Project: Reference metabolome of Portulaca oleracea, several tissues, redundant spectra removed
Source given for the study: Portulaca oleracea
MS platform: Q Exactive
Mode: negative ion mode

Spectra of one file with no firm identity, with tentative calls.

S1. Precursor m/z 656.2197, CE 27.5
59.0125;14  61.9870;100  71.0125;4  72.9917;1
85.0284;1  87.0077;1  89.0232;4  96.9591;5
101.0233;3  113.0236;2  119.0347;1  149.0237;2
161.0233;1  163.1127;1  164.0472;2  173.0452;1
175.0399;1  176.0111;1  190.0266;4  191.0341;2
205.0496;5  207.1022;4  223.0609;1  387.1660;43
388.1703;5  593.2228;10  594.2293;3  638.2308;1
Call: Best ion formula, uncertain: C36H36Cl2N5O3-.

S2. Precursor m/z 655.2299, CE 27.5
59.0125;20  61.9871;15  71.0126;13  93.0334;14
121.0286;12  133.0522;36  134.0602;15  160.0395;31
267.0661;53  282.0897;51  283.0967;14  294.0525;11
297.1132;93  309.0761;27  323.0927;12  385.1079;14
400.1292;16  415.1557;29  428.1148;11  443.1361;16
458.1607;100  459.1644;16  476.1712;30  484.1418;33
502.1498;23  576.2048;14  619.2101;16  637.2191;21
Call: Best ion formula, uncertain: C36H35N2O10-.
Annotated peaks: 637.2191 C36H33N2O9- (H2O lost); 619.2101 C36H31N2O8- (2 H2O lost); 576.2048 C35H30NO7- (CH5NO3 lost); 502.1498 C28H24NO8-; 484.1418 C28H22NO7-; 476.1712 C27H26NO7-; 458.1607 C27H24NO6-; 443.1361 C23H23O9-; 428.1148 C25H18NO6-; 415.1557 C26H23O5-; 400.1292 C20H20N2O7-•; 385.1079 C24H17O5-; 323.0927 C19H15O5-; 297.1132 C18H17O4-; 282.0897 C17H14O4-•; 267.0661 C16H11O4-

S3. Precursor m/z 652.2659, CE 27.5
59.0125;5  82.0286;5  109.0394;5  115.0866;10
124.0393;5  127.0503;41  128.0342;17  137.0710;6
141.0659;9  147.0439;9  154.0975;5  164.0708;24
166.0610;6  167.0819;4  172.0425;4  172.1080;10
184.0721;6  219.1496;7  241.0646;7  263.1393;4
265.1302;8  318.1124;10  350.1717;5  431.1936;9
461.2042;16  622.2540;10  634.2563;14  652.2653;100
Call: Precursor loses H2O to 634.2563.

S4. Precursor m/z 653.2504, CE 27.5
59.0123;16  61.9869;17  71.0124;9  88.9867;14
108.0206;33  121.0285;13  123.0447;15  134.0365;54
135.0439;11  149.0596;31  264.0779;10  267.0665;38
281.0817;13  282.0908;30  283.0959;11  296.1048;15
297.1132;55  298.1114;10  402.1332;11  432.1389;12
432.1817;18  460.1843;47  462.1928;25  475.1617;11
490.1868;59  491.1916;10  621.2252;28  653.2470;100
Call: Precursor loses CH4O to 621.2252. Small ions: 108.0206 C4H2N3O-.

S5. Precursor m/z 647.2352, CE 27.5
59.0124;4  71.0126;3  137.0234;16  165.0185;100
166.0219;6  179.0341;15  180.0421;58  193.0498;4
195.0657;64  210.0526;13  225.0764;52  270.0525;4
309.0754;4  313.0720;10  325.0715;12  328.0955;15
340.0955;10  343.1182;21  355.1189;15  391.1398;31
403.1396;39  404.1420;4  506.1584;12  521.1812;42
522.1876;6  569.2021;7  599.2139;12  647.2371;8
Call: Best ion formula, uncertain: C32H39O14-.
Annotated peaks: 647.2371 precursor; 599.2139 C31H35O12- (CH4O2 lost); 569.2021 C30H33O11- (C2H6O3 lost); 521.1812 C29H29O9-; 403.1396 C21H23O8-; 391.1398 C20H23O8-; 355.1189 C20H19O6-; 343.1182 C19H19O6-; 340.0955 C19H16O6-•; 328.0955 C18H16O6-•; 325.0715 C18H13O6-; 313.0720 C17H13O6-; 225.0764 C11H13O5-; 195.0657 C10H11O4-; 180.0421 C9H8O4-•

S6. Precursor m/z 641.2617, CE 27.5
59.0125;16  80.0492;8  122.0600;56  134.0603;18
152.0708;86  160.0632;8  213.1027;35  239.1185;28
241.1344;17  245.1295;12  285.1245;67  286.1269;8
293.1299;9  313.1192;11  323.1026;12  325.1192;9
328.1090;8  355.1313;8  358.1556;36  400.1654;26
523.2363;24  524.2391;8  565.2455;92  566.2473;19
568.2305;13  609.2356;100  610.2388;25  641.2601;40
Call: Tentatively Ep-PxB-6, C=CC1=C(C)C(=Cc2[nH]c(C3c4[nH]c(Cc5[nH]c(C=O)c(C)c5CCO)c(C)c4C(=O)C3C(=O)OC)c(CCC(=O)O)c2C)NC1=O or a related isomer (C35H38N4O8, [M-H]-). Class: Tetrapyrroles and derivatives.
Structure candidates for C35H38N4O8 [M-H]-, most likely first: Ep-PxB-6, C=CC1=C(C)C(=Cc2[nH]c(C3c4[nH]c(Cc5[nH]c(C=O)c(C)c5CCO)c(C)c4C(=O)C3C(=O)OC)c(CCC(=O)O)c2C)NC1=O: 27%; not listed: 73%
Annotated peaks: 641.2601 precursor; 609.2356 C34H33N4O7- (CH4O lost); 565.2455 C33H33N4O5- (C2H4O3 lost); 523.2363 C31H31N4O4-; 400.1654 C21H24N2O6-•; 358.1556 C22H20N3O2-; 355.1313 C19H19N2O5-; 328.1090 C20H14N3O2-; 325.1192 C18H17N2O4-; 313.1192 C17H17N2O4-; 293.1299 C18H17N2O2-; 285.1245 C16H17N2O3-; 245.1295 C14H17N2O2-; 241.1344 C15H17N2O-; 239.1185 C15H15N2O-; 213.1027 C13H13N2O-; 152.0708 C6H8N4O-•; 122.0600 C5H6N4-•

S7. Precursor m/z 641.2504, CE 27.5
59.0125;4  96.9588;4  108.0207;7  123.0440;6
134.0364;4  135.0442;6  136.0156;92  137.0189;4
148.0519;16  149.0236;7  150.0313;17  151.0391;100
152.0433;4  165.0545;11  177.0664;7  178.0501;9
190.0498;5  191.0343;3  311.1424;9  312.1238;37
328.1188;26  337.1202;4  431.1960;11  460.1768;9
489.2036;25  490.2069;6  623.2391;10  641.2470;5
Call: Small ions: 150.0313 C6H4N3O2-, 108.0207 C4H2N3O-.

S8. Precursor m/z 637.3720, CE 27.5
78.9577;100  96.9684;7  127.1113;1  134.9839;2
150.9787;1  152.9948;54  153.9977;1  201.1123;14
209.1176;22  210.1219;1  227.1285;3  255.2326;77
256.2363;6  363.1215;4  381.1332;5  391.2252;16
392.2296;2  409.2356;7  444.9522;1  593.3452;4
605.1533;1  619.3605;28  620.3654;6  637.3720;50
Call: Ion formula C31H58O11P-; adduct and structure open.

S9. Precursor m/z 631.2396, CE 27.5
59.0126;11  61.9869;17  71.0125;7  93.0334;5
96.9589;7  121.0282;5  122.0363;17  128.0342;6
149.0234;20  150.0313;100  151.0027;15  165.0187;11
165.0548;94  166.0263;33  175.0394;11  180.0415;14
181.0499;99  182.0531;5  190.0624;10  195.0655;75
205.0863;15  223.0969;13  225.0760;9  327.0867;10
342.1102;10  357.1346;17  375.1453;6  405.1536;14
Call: Small ions: 166.0263 C6H4N3O3-, 150.0313 C6H4N3O2-, 122.0363 C5H4N3O-.

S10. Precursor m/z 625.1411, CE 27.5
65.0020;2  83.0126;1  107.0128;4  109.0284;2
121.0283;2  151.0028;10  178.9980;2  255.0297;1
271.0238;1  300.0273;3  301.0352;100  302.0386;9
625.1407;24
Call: Likely Quercetin-3,4'-O-di-beta-glucoside, O=c1c(OC2OC(CO)C(O)C(O)C2O)c(-c2ccc(OC3OC(CO)C(O)C(O)C3O)c(O)c2)oc2cc(O)cc(O)c12 or a close isomer (C27H30O17, [M-H]-). Class: Flavonoids.
Structure candidates for C27H30O17 [M-H]-, most likely first: O=c1c(O)c(-c2ccc(O)c(O)c2)oc2cc(OC3OC(COC4OC(CO)C(O)C(O)C4O)C(O)C(O)C3O)cc(O)c12: 29%; Quercetin 7,4'-diglucoside, O=c1c(O)c(-c2ccc(OC3OC(CO)C(O)C(O)C3O)c(O)c2)oc2cc(OC3OC(CO)C(O)C(O)C3O)cc(O)c12: 17%; Quercetin-3,4'-O-di-beta-glucoside, O=c1c(OC2OC(CO)C(O)C(O)C2O)c(-c2ccc(OC3OC(CO)C(O)C(O)C3O)c(O)c2)oc2cc(O)cc(O)c12: 5%; not listed: 49%
Annotated peaks: 625.1407 precursor; 301.0352 C15H9O7-

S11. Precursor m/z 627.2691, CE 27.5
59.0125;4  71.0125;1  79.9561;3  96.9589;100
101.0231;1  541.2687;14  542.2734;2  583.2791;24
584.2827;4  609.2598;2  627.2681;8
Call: Precursor loses CO2 to 583.2791, C3H2O3 to 541.2687.

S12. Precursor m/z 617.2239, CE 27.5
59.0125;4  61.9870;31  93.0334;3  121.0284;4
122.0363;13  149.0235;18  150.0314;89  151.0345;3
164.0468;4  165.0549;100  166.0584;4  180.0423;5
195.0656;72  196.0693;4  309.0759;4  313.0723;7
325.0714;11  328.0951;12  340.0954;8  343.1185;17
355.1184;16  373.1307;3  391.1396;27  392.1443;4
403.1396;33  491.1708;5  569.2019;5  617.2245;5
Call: Ion formula C31H37O13-; adduct and structure open.

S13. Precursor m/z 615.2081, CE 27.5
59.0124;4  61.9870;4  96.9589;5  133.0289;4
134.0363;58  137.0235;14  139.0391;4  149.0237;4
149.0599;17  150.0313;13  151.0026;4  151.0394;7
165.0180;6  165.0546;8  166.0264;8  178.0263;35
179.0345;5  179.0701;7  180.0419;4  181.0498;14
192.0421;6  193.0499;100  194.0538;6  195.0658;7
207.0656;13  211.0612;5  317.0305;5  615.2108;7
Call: Small ions: 166.0264 C6H4N3O3-, 150.0313 C6H4N3O2-.

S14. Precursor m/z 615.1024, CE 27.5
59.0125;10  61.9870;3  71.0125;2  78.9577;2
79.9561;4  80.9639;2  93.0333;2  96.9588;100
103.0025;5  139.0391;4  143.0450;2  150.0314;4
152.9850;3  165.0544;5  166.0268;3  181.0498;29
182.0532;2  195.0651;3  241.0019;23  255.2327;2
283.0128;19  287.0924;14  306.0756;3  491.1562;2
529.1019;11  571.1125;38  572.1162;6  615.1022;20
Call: Precursor loses CO2 to 571.1125, C3H2O3 to 529.1019.

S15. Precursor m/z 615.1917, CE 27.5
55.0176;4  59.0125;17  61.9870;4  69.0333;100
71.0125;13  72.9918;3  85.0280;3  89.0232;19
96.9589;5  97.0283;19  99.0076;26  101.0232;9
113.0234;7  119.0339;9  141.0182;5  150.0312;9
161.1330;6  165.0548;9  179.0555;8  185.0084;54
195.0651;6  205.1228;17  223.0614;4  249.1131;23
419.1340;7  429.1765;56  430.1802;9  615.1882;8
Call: Ranked ion formulas (unconfirmed): C32H31N4O7S-, score 0.08. Small ions: 150.0312 C6H4N3O2-.

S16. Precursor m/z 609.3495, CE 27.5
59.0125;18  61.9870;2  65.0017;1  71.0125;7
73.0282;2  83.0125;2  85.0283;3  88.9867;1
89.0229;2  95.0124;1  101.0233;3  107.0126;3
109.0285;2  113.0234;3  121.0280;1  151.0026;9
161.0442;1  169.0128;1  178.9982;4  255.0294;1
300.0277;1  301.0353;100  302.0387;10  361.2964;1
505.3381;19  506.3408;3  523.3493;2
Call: C29H53O13-; most likely C29H54O13 as [M-H]-. No structure assigned.

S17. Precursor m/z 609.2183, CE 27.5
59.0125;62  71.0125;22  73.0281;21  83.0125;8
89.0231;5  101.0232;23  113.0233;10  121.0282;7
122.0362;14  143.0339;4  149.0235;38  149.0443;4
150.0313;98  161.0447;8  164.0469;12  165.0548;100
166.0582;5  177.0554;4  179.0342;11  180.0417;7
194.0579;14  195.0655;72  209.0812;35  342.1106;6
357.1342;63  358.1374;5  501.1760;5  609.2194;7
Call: Small ions: 150.0313 C6H4N3O2-, 122.0362 C5H4N3O-.

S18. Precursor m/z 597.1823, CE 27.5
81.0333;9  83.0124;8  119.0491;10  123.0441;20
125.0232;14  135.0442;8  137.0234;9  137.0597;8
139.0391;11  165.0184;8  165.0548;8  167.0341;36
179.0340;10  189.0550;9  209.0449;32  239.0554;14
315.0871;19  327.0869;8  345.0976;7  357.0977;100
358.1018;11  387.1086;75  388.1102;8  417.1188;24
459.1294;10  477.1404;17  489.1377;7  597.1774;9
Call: [M-H]- of C27H34O15; best candidate, uncertain: Phloretin + C-Hex, C-Hex, O=C(CCc1ccc(O)cc1)c1c(O)c(C2OC(CO)C(O)C(O)C2O)c(O)c(C2OC(CO)C(O)C(O)C2O)c1O.
Structure candidates for C27H34O15 [M-H]-, most likely first: Phloretin + C-Hex, C-Hex, O=C(CCc1ccc(O)cc1)c1c(O)c(C2OC(CO)C(O)C(O)C2O)c(O)c(C2OC(CO)C(O)C(O)C2O)c1O: 53%; not listed: 47%
Annotated peaks: 597.1774 precursor; 477.1404 C23H25O11-; 459.1294 C23H23O10-; 417.1188 C21H21O9-; 387.1086 C20H19O8-; 357.0977 C19H17O7-; 345.0976 C18H17O7-; 327.0869 C18H15O6-; 315.0871 C17H15O6-; 239.0554 C11H11O6-; 209.0449 C10H9O5-; 189.0550 C11H9O3-

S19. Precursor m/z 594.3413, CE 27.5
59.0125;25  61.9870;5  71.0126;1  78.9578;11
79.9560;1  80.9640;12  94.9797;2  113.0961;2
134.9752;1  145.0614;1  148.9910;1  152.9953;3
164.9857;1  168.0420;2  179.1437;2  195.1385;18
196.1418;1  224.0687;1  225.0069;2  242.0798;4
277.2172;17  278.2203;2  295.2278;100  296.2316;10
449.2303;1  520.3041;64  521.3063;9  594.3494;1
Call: A weak lead: LPC 18:2;O, C26H50NO8P, [M+CH3COO]-.
Annotated peaks: 520.3041 C25H47NO8P- (C3H6O2 lost); 295.2278 C18H31O3-; 277.2172 C18H29O2-; 242.0798 C7H17NO6P-; 195.1385 C12H19O2-
